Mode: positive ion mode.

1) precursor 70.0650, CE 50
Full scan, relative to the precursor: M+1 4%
70.065;999[precursor]  43.054;11[C3H7+]  68.049;9  41.038;7[C3H5+]
Assignment: The ion is C4H8N+. Confidence 0.99. Retention 944 s.

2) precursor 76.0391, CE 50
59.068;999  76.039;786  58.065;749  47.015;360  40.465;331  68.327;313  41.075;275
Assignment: Best ion formula, uncertain: C2H6NO2+. A better scan would help confirm this. Some main peaks are unassigned, so the spectrum may be mixed. Retention 945 s.

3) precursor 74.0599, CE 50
74.060;999[precursor]  56.049;826[C3H6N+]  57.033;424[C3H5O+]  46.065;64[C2H8N+]  52.471;28
Assignment: Likely formula C3H7NO ([M+H]+, ion C3H8NO+). Confidence 0.89. Retention 944 s.
Structure candidates for C3H7NO [M+H]+, most likely first: Aminoacetone, CC(=O)CN, p=0.39 | Propanamide, CCC(N)=O, p=0.09 | 2-aminoprop-2-en-1-ol, C=C(N)CO, p=0.03 | not listed, p=0.49

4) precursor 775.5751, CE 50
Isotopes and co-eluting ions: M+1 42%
84.081;999[C5H10N+]  129.102;207[C6H13N2O+]  388.294;153[C19H34N9+]  260.197;108[C12H26N3O3+]  187.906;100  176.813;92  610.870;91
Assignment: Best ion formula, uncertain: C36H75N10O8+. Confidence 0.68. Retention 944 s.

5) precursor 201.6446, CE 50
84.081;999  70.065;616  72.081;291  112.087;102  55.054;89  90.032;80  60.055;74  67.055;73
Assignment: No confident match or formula. Retention 943 s.

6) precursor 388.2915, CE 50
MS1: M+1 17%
84.081;999[C5H10N+]  129.102;167[C6H13N2O+]  260.197;62[C12H26N3O3+]  101.107;34
Assignment: Likely formula C18H37N5O4 ([M+H]+, ion C18H38N5O4+). Confidence 0.98. Retention 943 s.
Structure candidates for C18H37N5O4 [M+H]+, most likely first: lysylleucyllysine, CC(C)CC(NC(=O)C(N)CCCCN)C(=O)NC(CCCCN)C(=O)O, p=0.13 | leucyllysyllysine, CC(C)CC(N)C(=O)NC(CCCCN)C(=O)NC(CCCCN)C(=O)O, p=0.04 | lysylisoleucyllysine, CCC(C)C(NC(=O)C(N)CCCCN)C(=O)NC(CCCCN)C(=O)O, p=0.04 | not listed, p=0.79

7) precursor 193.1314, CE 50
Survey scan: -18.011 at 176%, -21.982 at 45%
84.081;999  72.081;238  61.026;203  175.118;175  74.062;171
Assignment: Low-mass fragments fit 84.081 C5H10N+, 72.081 C4H10N+. Often a marker: 84.081 (lysine or pipecolate immonium); isomers are possible. Retention 947 s.

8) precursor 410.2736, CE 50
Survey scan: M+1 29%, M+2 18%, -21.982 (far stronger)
297.189;999[C12H26N4NaO3+]  410.274;938[precursor]  279.181;309  70.065;269[C4H8N+]  169.096;201[C6H11N5O+•]  275.792;182  263.106;152  165.797;149  266.071;148  205.176;146
Assignment: Likely formula C18H37N5O4 ([M+Na]+, ion C18H37N5NaO4+). A better scan would help confirm this. Confidence 0.91. Retention 942 s.
Structure candidates for C18H37N5O4 [M+Na]+, most likely first: Lys-Lys-Ile, CCC(C)C(NC(=O)C(CCCCN)NC(=O)C(N)CCCCN)C(=O)O, p=0.11 | Lys-Lys-Leu, CC(C)CC(NC(=O)C(CCCCN)NC(=O)C(N)CCCCN)C(=O)O, p=0.04 | not listed, p=0.85

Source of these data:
Organism or sample type: Escherichia coli
Instrument: Thermo Orbitrap Exploris 240
Dose: 4x MIC
Material: culture supernatant
Time: 2 h
Strain: clinical isolate
Dataset: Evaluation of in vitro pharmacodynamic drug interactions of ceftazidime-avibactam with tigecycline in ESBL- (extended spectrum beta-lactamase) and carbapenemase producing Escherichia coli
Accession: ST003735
